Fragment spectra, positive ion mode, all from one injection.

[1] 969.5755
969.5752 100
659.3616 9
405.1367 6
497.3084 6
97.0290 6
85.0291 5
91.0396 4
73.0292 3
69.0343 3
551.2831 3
C49H86NaO17+; most likely C49H86O17 as [M+Na]+. No structure assigned. Estimated probability 0.77. Energy setting: 27.5.
Peak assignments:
  m/z 969.5752 C49H86NaO17+ precursor
  m/z 659.3616 C31H56NaO13+
  m/z 551.2831 C27H44NaO10+
  m/z 497.3084 C25H46NaO8+
  m/z 405.1367 C15H26NaO11+
  m/z 97.0290 C5H5O2+
  m/z 91.0396 C3H7O3+
  m/z 85.0291 C4H5O2+
  m/z 73.0292 C3H5O2+
  m/z 69.0343 C4H5O+

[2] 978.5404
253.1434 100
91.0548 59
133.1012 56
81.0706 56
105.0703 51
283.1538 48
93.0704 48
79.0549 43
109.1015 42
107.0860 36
Small ions: 133.1012 C10H13+, 109.1015 C8H13+, 107.0860 C8H11+, 105.0703 C8H9+, 93.0704 C7H9+, 91.0548 C7H7+, 81.0706 C6H9+, 79.0549 C6H7+. Commonly read as 91.0548 (benzyl or tropylium), though other structures fit. Energy setting: 27.5.

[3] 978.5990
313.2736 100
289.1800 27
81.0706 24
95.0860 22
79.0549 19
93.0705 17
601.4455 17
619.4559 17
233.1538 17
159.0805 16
Small ions: 95.0860 C7H11+, 93.0705 C7H9+, 81.0706 C6H9+, 79.0549 C6H7+. Energy setting: 27.5.

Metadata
Species named by the depositors: Lygodium japonicum
Mass spectrometer: Q Exactive
Dataset: Reference metabolome of Lygodium japonicum, several tissues, redundant spectra removed
